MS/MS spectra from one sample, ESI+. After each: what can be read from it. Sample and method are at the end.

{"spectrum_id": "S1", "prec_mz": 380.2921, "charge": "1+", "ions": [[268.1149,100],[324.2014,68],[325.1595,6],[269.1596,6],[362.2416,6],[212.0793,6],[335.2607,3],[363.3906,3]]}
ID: The ion is C26H38NO+. A better scan would help confirm this. Much of the strong signal is not assigned to this ion. Elutes at 1582 s.

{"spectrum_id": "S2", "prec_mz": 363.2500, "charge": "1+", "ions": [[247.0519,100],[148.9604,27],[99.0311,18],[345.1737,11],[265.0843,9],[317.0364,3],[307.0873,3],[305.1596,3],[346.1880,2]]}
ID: The ion is C22H35O4+. A better scan would help confirm this. Much of the strong signal is not assigned to this ion. Elutes at 1599 s.

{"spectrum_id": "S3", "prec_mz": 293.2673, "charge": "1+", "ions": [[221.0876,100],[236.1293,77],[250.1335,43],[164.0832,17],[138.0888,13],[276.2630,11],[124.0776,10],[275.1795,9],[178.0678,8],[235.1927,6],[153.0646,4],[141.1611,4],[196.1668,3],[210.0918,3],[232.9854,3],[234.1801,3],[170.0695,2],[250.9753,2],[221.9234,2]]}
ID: The ion is C17H33N4+. A better scan would help confirm this. Much of the strong signal is not assigned to this ion. Elutes at 1562 s.

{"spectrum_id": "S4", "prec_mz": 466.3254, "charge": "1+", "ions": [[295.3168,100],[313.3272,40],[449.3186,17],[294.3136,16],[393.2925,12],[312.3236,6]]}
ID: The ion is C23H49NO6P+. A better scan would help confirm this. Much of the strong signal is not assigned to this ion. Elutes at 1552 s.

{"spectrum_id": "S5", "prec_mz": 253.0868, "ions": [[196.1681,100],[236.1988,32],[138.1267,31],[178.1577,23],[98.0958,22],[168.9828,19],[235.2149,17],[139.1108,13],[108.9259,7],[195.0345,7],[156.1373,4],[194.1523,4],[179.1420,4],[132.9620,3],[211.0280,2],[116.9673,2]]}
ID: Low-mass fragments fit 139.1108 C9H15O+. Formula: undetermined. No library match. Elutes at 1582 s.

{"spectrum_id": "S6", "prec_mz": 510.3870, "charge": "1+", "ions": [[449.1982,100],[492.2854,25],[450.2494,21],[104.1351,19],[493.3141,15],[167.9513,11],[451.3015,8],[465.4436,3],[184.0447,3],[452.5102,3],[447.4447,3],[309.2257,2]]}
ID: Best ion formula, uncertain: C26H57NO6P+. Much of the strong signal is not assigned to this ion. Elutes at 1559 s.

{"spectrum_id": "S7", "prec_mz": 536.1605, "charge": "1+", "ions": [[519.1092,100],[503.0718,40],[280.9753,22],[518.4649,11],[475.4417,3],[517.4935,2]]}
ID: Likely siloxane background ion. A better scan would help confirm this. Elutes at 1604 s.

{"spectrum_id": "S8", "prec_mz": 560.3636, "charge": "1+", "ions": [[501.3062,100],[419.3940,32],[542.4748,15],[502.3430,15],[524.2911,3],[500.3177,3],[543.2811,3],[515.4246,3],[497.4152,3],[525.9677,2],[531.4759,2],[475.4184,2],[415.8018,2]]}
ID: The ion is C27H56NNaO7P+. A better scan would help confirm this. Much of the strong signal is not assigned to this ion. Elutes at 1576 s.

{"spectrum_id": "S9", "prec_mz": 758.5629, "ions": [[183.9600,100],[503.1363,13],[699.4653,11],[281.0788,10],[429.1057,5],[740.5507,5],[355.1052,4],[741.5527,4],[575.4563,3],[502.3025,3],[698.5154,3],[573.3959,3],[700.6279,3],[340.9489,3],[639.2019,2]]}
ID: Best ion formula, uncertain: C42H81NO8P+. Much of the strong signal is not assigned to this ion. Elutes at 1548 s.

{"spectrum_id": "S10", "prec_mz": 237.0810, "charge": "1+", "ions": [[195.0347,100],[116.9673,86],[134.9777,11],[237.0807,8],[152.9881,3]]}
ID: Likely calcium adduct ion: CaC8H21O3S+. Elutes at 1581 s.

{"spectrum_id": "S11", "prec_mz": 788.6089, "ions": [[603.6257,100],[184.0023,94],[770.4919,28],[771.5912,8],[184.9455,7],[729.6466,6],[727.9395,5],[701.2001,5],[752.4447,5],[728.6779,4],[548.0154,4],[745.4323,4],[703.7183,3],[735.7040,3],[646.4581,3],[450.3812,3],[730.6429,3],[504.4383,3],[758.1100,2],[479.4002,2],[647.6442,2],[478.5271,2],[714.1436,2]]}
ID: Best ion formula, uncertain: C44H87NO8P+. Elutes at 1590 s.

{"spectrum_id": "S12", "prec_mz": 307.2831, "ions": [[138.1268,100,"C9H16N+ (C9H19N3 lost)"],[178.1577,83,"C12H20N+ (C6H15N3 lost)"],[98.0959,46,"C6H12N+"],[250.2260,43,"C15H28N3+ (C3H7N lost)"],[153.1375,42,"C9H17N2+ (C9H18N2 lost)"],[193.1684,17,"C12H21N2+ (C6H14N2 lost)"],[235.2150,9,"C15H27N2+ (C3H8N2 lost)"],[95.0850,8,"C7H11+"],[179.1528,7,"C11H19N2+ (C7H16N2 lost)"],[290.2571,7,"C18H32N3+ (NH3 lost)"],[109.1004,6,"C8H13+ (C10H22N4 lost)"],[289.2506,5],[195.1841,5,"C12H23N2+ (C6H12N2 lost)"],[139.1219,5,"C8H15N2+ (C10H20N2 lost)"],[218.1888,5,"C15H24N+ (C3H11N3 lost)"],[137.1317,4],[123.1162,4],[112.1114,4],[155.1534,3],[247.1785,3],[192.1370,3],[135.1157,3],[210.1947,2],[121.1003,2],[149.0220,2]]}
ID: Tentatively CCC1CC(=NN=C2CC(C)(C)NC(C)(C)C2)CC(C)(C)N1 or a related isomer (C18H34N4, [M+H]+). Elutes at 1577 s.
Ranked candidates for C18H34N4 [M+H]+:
- CC1(C)CC(=NN=C2CC(C)(C)NC(C)(C)C2)CC(C)(C)N1, p=22%
- CCC1CC(=NN=C2CC(C)(C)NC(C)(C)C2)CC(C)(C)N1, p=9%
- not listed, p=69%

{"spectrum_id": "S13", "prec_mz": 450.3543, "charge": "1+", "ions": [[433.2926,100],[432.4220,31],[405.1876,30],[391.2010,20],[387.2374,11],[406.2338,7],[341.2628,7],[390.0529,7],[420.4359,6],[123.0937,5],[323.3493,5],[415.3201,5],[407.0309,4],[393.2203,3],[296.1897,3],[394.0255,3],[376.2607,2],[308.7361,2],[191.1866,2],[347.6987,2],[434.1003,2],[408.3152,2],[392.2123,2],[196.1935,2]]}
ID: Best ion formula, uncertain: C27H48NO4+. Much of the strong signal is not assigned to this ion. Elutes at 1540 s.

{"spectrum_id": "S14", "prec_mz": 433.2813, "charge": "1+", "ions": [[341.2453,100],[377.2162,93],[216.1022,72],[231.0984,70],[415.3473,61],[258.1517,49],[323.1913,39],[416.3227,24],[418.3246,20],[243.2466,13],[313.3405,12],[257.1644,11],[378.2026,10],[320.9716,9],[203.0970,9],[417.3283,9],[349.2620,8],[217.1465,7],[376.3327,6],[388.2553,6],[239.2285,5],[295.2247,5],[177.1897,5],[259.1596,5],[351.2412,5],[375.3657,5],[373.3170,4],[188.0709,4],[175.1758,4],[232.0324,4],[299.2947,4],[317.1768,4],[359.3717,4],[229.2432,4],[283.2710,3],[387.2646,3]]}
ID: The ion is C28H37N2O2+. A better scan would help confirm this. Much of the strong signal is not assigned to this ion. Elutes at 1594 s.

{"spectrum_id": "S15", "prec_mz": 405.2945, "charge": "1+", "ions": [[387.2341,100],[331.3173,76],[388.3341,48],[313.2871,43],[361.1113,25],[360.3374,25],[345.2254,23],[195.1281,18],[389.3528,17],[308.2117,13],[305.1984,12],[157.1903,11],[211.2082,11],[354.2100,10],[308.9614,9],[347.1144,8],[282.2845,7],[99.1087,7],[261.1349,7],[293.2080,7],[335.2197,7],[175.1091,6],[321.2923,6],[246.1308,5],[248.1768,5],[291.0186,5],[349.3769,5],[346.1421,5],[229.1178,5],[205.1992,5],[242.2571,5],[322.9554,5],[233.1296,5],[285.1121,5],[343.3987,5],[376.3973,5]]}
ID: The ion is C23H42NaO4+. Another ion of the same compound would help confirm this. Much of the strong signal is not assigned to this ion. Elutes at 1542 s.

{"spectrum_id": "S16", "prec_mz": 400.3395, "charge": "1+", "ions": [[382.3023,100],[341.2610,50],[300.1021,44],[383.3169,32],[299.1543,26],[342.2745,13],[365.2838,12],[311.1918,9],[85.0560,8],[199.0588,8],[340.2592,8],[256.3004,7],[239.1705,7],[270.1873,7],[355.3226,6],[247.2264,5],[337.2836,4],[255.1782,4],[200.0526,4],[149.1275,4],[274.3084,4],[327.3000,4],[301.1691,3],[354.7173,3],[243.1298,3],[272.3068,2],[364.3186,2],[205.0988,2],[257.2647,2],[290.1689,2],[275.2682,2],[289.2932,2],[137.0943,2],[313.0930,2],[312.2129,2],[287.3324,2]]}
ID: Best ion formula, uncertain: C23H46NO4+. Much of the strong signal is not assigned to this ion. Elutes at 1541 s.

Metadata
Organism or sample type: Mus musculus
Sample: material: lung; method: LC-MS/MS lipidomics, HSS T3 column, Velos Orbitrap, positive mode; strain: C57BL/6J
Dataset: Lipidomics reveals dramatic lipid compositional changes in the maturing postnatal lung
